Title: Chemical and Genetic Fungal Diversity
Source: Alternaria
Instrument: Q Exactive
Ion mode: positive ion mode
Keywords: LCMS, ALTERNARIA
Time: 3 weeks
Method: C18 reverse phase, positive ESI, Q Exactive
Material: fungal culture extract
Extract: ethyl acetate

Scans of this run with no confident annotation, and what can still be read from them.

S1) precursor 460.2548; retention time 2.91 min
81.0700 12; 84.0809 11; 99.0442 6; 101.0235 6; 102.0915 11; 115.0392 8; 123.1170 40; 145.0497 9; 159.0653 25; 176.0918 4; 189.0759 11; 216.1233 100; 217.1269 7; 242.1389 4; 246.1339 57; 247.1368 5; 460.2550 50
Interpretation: Best ion formula, uncertain: C22H38NO9+.
Annotated peaks: 81.0700 C6H9+; 84.0809 C5H10N+; 99.0442 C5H7O2+; 101.0235 C4H5O3+; 102.0915 C5H12NO+; 115.0392 C5H7O3+; 123.1170 C9H15+; 145.0497 C6H9O4+; 159.0653 C7H11O4+; 176.0918 C7H14NO4+; 189.0759 C8H13O5+; 216.1233 C10H18NO4+; 246.1339 C11H20NO5+; 460.2550 C22H38NO9+ precursor

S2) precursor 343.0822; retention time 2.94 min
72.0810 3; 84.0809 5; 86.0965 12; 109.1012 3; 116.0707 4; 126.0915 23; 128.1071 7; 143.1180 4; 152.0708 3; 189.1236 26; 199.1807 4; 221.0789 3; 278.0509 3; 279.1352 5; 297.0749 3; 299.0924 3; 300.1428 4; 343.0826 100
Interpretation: Neutral losses: CO2 to 299.0924. Small ions: 152.0708 C8H10NO2+, 143.1180 C7H15N2O+, 128.1071 C7H14NO+, 126.0915 C7H12NO+, 116.0707 C5H10NO2+, 109.1012 C8H13+, 86.0965 C5H12N+, 84.0809 C5H10N+, 72.0810 C4H10N+. Possible markers: 86.0965 (leucine or isoleucine immonium), 84.0809 (lysine or pipecolate immonium).

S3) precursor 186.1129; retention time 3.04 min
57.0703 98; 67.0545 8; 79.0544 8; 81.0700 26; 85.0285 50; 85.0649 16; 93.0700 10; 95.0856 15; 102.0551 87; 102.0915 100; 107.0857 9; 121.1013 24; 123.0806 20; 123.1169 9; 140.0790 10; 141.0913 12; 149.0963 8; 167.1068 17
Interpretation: Ion C9H16NO3+, likely [M+H]+ of C9H15NO3; structure open.
Annotated peaks: 57.0703 C4H9+; 67.0545 C5H7+; 79.0544 C6H7+; 81.0700 C6H9+; 85.0285 C4H5O2+; 85.0649 C5H9O+; 93.0700 C7H9+ (C2H7NO3 lost); 95.0856 C7H11+ (C2H5NO3 lost); 102.0551 C4H8NO2+ (C5H8O lost); 102.0915 C5H12NO+ (C4H4O2 lost); 107.0857 C8H11+ (CH5NO3 lost); 123.0806 C8H11O+ (CH5NO2 lost); 141.0913 C8H13O2+ (CH3NO lost)
Candidates for C9H15NO3 [M+H]+, with the chance of each: CC(=O)CC(=O)NC(=O)CC(C)C (in silico) 7%; 2-methyl-N-(3-oxobutanoyl)butanamide, CCC(C)C(=O)NC(=O)CC(C)=O 6%; N-(3-oxobutanoyl)pentanamide, CCCCC(=O)NC(=O)CC(C)=O 4%; none of these 83%

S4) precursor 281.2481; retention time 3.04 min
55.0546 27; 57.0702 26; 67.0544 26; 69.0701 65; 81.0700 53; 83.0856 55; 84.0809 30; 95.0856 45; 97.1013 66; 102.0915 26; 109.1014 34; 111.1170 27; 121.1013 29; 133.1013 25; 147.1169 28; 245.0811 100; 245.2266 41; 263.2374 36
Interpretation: Neutral losses: H2O to 263.2374, 2 H2O to 245.2266. Small ions: 111.1170 C8H15+, 109.1014 C8H13+, 97.1013 C7H13+, 95.0856 C7H11+, 83.0856 C6H11+, 81.0700 C6H9+, 69.0701 C5H9+, 67.0544 C5H7+, 57.0702 C4H9+, 55.0546 C4H7+.

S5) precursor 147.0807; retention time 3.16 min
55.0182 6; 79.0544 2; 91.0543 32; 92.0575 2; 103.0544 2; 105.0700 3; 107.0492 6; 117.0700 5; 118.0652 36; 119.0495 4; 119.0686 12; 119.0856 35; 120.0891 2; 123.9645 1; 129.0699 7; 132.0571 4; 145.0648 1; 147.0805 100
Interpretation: Ion formula C10H11O+; adduct and structure open.
Annotated peaks: 55.0182 C3H3O+ (C7H8 lost); 79.0544 C6H7+ (C4H4O lost); 91.0543 C7H7+ (C3H4O lost); 103.0544 C8H7+ (C2H4O lost); 105.0700 C8H9+ (C2H2O lost); 107.0492 C7H7O+ (C3H4 lost); 117.0700 C9H9+ (CH2O lost); 119.0495 C8H7O+ (C2H4 lost); 119.0856 C9H11+ (CO lost); 129.0699 C10H9+ (H2O lost); 132.0571 C9H8O+•; 147.0805 C10H11O+ precursor

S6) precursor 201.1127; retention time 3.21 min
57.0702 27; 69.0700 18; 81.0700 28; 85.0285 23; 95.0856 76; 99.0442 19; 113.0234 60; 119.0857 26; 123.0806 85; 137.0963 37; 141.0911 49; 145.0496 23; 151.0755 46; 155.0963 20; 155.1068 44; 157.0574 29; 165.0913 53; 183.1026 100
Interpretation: Neutral losses: H2O to 183.1026, 2 H2O to 165.0913, CH2O2 to 155.1068, C2H4O2 to 141.0911. Small ions: 155.1068 C9H15O2+, 141.0911 C8H13O2+, 137.0963 C9H13O+, 123.0806 C8H11O+, 113.0234 C5H5O3+, 99.0442 C5H7O2+, 95.0856 C7H11+, 85.0285 C4H5O2+, 81.0700 C6H9+, 69.0700 C5H9+, 57.0702 C4H9+.

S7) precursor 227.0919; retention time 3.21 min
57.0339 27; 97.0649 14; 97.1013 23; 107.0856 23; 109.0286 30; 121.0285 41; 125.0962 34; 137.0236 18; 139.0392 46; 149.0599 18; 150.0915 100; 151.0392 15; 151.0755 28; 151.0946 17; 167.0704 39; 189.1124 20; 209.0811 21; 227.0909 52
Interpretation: Ion C11H15O5+, likely [M+H]+ of C11H14O5; structure open.
Annotated peaks: 57.0339 C3H5O+; 97.0649 C6H9O+; 97.1013 C7H13+; 107.0856 C8H11+; 109.0286 C6H5O2+; 121.0285 C7H5O2+; 125.0962 C8H13O+; 137.0236 C7H5O3+ (C4H10O2 lost); 139.0392 C7H7O3+ (C4H8O2 lost); 149.0599 C9H9O2+ (C2H6O3 lost); 151.0392 C8H7O3+ (C3H8O2 lost); 151.0755 C9H11O2+ (C2H4O3 lost); 167.0704 C9H11O3+ (C2H4O2 lost); 209.0811 C11H13O4+ (H2O lost); 227.0909 C11H15O5+ precursor

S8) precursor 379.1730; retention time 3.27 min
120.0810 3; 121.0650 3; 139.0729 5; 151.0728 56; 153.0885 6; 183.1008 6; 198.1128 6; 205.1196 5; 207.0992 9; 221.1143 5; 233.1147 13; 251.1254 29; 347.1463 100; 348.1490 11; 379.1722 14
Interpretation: Best ion formula, uncertain: C18H28NaO7+. This ion alone may not settle the call.
Annotated peaks: 139.0729 C6H12NaO2+; 151.0728 C7H12NaO2+; 153.0885 C7H14NaO2+; 183.1008 C10H15O3+; 205.1196 C11H18NaO2+; 207.0992 C10H16NaO3+; 221.1143 C11H18NaO3+; 233.1147 C12H18NaO3+; 251.1254 C12H20NaO4+; 347.1463 C17H24NaO6+ (CH4O lost); 379.1722 C18H28NaO7+ precursor

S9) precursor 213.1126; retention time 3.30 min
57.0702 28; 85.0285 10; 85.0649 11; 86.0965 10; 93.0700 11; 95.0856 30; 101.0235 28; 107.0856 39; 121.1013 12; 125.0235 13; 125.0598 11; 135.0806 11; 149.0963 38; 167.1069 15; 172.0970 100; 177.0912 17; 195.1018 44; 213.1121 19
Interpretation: Neutral losses: H2O to 195.1018, 2 H2O to 177.0912, CH2O2 to 167.1069, CH2O2 + H2O to 149.0963. Small ions: 172.0970 C8H14NO3+, 149.0963 C10H13O+, 135.0806 C9H11O+, 125.0598 C7H9O2+, 125.0235 C6H5O3+, 107.0856 C8H11+, 101.0235 C4H5O3+, 95.0856 C7H11+, 93.0700 C7H9+, 85.0649 C5H9O+, 85.0285 C4H5O2+, 57.0702 C4H9+.

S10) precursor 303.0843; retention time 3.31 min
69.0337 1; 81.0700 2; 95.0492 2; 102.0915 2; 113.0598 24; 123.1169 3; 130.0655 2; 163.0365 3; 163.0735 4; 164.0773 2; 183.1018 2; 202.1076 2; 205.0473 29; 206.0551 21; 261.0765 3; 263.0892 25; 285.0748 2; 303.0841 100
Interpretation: Ion C14H16NaO6+, likely [M+Na]+ of C14H16O6; structure open.
Annotated peaks: 69.0337 C4H5O+; 81.0700 C6H9+; 95.0492 C6H7O+; 113.0598 C6H9O2+; 163.0365 C7H8NaO3+; 163.0735 C8H12NaO2+; 183.1018 C10H15O3+; 205.0473 C9H10NaO4+ (C5H6O2 lost); 206.0551 C9H11NaO4+•; 261.0765 C14H13O5+ (H3NaO lost); 303.0841 C14H16NaO6+ precursor

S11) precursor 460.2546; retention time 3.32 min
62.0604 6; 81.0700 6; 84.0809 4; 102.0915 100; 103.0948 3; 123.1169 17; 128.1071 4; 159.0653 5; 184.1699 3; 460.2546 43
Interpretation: Best ion formula, uncertain: C22H38NO9+. This scan alone may not settle the call.
Annotated peaks: 62.0604 C2H8NO+; 81.0700 C6H9+; 102.0915 C5H12NO+; 123.1169 C9H15+; 128.1071 C7H14NO+; 159.0653 C7H11O4+; 460.2546 C22H38NO9+ precursor
Candidates for C22H37NO9 [M+H]+, with the chance of each: COC(=O)CCC(=O)OCCOC(=O)CCC(=O)OCCN1C(C)(C)CC(O)CC1(C)C (in silico) 11%; none of these 89%

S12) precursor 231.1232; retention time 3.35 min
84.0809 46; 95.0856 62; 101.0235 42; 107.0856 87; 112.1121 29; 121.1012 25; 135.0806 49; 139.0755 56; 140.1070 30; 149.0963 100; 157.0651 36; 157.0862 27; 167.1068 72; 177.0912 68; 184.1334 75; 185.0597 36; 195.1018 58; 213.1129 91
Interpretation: Neutral losses: H2O to 213.1129, 2 H2O to 195.1018, 3 H2O to 177.0912, CH2O2 + H2O to 167.1068. Small ions: 157.0862 C8H13O3+, 140.1070 C8H14NO+, 112.1121 C7H14N+, 107.0856 C8H11+, 101.0235 C4H5O3+, 95.0856 C7H11+, 84.0809 C5H10N+. Possible markers: 84.0809 (lysine or pipecolate immonium).

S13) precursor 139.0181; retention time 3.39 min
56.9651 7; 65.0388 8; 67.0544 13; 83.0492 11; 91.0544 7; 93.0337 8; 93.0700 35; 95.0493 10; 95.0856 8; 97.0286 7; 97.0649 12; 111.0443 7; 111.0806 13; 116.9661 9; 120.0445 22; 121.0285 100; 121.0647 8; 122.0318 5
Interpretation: Small ions: 65.0388 C5H5+.

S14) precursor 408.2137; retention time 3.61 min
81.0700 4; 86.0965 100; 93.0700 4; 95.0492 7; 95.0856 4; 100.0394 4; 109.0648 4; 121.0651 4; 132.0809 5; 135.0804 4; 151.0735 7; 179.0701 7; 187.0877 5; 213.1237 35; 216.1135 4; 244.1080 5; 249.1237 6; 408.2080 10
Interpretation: Ion C20H30N3O6+, likely [M+H]+ of C20H29N3O6; structure open. This scan alone may not settle the call.
Annotated peaks: 81.0700 C6H9+; 86.0965 C5H12N+; 95.0492 C6H7O+; 95.0856 C7H11+; 132.0809 C9H10N+; 179.0701 C10H11O3+; 213.1237 C10H17N2O3+; 216.1135 C12H14N3O+; 244.1080 C13H14N3O2+; 249.1237 C13H17N2O3+
Candidates for C20H29N3O6 [M+H]+, with the chance of each: CC(=O)NC(C(=O)NC(Cc1ccccc1)C(=O)NC(C(=O)O)C(C)O)C(C)C (in silico) 12%; none of these 88%

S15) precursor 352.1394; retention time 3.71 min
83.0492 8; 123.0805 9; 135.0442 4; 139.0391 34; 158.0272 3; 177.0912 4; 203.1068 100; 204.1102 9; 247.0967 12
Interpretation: Best ion formula, uncertain: C17H22NO7+.
Annotated peaks: 83.0492 C5H7O+; 123.0805 C8H11O+; 135.0442 C8H7O2+; 139.0391 C7H7O3+; 177.0912 C11H13O2+; 203.1068 C13H15O2+; 247.0967 C14H15O4+
